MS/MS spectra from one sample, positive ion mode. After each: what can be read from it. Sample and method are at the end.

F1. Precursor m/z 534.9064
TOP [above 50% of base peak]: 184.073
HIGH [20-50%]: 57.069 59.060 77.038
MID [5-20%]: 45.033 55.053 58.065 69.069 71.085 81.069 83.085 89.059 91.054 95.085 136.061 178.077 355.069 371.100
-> Fragments with one fitting formula: 83.085 C6H11+. Formula: undetermined. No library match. RT = 18.4 min

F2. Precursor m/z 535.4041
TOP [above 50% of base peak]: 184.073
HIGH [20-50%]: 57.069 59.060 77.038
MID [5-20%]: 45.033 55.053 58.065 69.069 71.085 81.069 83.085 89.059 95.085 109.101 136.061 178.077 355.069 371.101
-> Fragments with one fitting formula: 58.065 C3H8N+. Formula: undetermined. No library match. RT = 18.4 min

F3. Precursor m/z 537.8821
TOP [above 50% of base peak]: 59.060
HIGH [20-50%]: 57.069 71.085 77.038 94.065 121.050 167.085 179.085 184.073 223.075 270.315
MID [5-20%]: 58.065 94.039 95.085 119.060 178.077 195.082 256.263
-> Fragments with one fitting formula: 94.065 C6H8N+, 58.065 C3H8N+. Formula: undetermined. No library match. RT = 18.4 min

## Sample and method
Organism listed for the study: Water
Material: river water passive sampler extract
Method: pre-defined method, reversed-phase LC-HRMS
Keywords: Network
